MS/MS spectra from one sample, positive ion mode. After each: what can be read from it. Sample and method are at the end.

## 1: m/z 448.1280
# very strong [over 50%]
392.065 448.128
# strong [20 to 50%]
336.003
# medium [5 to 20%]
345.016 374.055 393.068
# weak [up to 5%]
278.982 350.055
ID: Likely metal adduct ion. Elutes at 303 s.

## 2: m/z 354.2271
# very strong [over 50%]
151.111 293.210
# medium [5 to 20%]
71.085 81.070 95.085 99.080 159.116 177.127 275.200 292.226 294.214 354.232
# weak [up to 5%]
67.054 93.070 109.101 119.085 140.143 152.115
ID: Peaks explained: 293.210 C18H29O3+, 275.200 C18H27O2+, 151.111 C10H15O+, 99.080 C6H11O+. Best ion formula, uncertain: C19H32NO5+. Elutes at 297 s.

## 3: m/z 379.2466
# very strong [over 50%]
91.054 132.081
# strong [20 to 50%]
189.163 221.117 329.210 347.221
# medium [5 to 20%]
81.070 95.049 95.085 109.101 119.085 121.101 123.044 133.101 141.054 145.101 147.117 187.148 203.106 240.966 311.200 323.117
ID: Precursor loses CH4O to 347.221. Peaks explained: 329.210 C21H29O3+, 91.054 C7H7+. C22H35O5+; most likely C22H34O5 as [M+H]+. No structure assigned. Elutes at 311 s.

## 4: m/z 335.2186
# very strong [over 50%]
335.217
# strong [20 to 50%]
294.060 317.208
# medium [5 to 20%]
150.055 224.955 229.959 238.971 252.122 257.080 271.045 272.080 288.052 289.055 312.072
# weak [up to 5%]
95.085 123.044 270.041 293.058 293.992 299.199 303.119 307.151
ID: Precursor loses H2O to 317.208. C18H32NaO4+; most likely C18H32O4 as [M+Na]+. No structure assigned. Elutes at 307 s.

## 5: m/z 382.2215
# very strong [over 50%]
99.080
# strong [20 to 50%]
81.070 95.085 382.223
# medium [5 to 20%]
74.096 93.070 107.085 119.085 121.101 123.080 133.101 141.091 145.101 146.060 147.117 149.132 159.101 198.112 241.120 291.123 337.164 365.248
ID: Main product ions: 141.091 C8H13O2+, 99.080 C6H11O+, 95.085 C7H11+, 81.070 C6H9+. C20H32NO6+; most likely C20H28O6 as [M+NH4]+. No structure assigned. Elutes at 299 s.

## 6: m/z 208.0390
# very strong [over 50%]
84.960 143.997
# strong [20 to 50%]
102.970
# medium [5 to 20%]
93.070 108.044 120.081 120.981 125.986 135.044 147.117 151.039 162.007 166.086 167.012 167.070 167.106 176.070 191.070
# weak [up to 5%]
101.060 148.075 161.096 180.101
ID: Likely calcium adduct ion: CaC7H10N3O2+. Elutes at 305 s.

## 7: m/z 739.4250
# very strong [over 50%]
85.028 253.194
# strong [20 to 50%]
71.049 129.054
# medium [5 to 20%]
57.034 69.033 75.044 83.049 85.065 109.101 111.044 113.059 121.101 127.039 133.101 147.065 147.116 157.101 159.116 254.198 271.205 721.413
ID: Assigned ions: 253.194 C19H25+, 85.028 C4H5O2+, 71.049 C4H7O+. [M+H]+ of C39H62O13; a weak lead is CC1OC(OC2C(OC3CCC4(C)C(=CCC5C4CCC4(C)C5CC5OC6(CCC(CO)CO6)C(C)C54)C3)OC(CO)C(O)C2O)C(O)C(O)C1O or something close to it. Elutes at 303 s.

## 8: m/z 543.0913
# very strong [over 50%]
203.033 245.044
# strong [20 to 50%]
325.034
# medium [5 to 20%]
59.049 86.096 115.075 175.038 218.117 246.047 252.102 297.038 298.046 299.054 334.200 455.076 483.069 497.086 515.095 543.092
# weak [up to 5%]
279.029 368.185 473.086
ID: C29H19O11+; most likely C29H18O11 as [M+H]+. No structure assigned. Elutes at 307 s.

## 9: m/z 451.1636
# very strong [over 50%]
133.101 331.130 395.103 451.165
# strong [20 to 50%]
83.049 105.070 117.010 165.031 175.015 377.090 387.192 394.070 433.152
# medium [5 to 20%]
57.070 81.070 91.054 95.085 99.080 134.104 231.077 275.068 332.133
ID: Precursor loses H2O to 433.152. By mass alone: 133.101 C10H13+, 105.070 C8H9+, 83.049 C5H7O+. No confident formula. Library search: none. Elutes at 303 s.

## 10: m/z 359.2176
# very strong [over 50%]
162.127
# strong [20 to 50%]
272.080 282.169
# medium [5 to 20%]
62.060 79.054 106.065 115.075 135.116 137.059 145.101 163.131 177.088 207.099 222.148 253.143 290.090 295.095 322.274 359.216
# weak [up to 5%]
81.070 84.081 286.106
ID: Best ion formula, uncertain: C17H31N2O6+. A better scan would help confirm this. Elutes at 305 s.

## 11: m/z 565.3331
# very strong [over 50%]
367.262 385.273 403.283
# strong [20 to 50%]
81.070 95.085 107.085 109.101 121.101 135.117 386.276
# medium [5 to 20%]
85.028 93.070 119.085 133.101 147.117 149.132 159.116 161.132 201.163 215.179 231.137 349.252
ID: By mass alone: 121.101 C9H13+, 107.085 C8H11+, 95.085 C7H11+. No confident formula. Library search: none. Elutes at 296 s.

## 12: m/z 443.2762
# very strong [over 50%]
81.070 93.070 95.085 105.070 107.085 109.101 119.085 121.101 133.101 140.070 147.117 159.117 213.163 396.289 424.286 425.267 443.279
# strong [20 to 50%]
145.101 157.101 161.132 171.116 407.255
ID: Precursor loses H2O to 425.267, 2 H2O to 407.255. Best ion formula, uncertain: C27H39O5+. A better scan would help confirm this. Elutes at 308 s.

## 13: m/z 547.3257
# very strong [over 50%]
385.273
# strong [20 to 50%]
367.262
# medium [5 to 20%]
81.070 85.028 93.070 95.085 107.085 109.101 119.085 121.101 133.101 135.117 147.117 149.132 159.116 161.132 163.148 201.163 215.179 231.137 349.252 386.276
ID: Precursor loses C6H10O5 to 385.273, C6H12O6 to 367.262. Fragments: 385.273 C25H37O3+, 367.262 C25H35O2+, 349.252 C25H33O+, 135.117 C10H15+, 107.085 C8H11+, 95.085 C7H11+. C31H47O8+; most likely C31H46O8 as [M+H]+. No structure assigned. Elutes at 295 s.

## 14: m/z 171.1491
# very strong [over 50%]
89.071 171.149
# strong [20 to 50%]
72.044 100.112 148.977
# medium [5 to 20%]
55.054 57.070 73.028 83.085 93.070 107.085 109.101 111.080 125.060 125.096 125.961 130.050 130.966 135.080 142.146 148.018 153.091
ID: Peaks explained: 89.071 C3H9N2O+, 72.044 C3H6NO+. C9H19N2O+; most likely C9H18N2O as [M+H]+. No structure assigned. Elutes at 308 s.

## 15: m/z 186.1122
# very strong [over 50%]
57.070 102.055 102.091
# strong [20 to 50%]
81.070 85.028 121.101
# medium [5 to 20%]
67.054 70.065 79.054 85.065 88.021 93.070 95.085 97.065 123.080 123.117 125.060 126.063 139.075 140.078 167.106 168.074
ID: Precursor loses C5H7NO3 to 57.070. C9H16NO3+; most likely C9H15NO3 as [M+H]+. No structure assigned. Elutes at 308 s.
Possible structures for C9H15NO3 [M+H]+ (probability): CC(=O)CC(=O)NC(=O)CC(C)C (in silico): 0.07 | 2-methyl-N-(3-oxobutanoyl)butanamide, CCC(C)C(=O)NC(=O)CC(C)=O: 0.06 | N-(3-oxobutanoyl)pentanamide, CCCCC(=O)NC(=O)CC(C)=O: 0.04 | not listed: 0.83

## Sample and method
Sample origin: Alternaria
Acquired on: Q Exactive
Method: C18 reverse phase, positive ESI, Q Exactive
Time: 3 weeks
Extract: ethyl acetate
Material: fungal culture extract
Data set: Chemical and Genetic Fungal Diversity
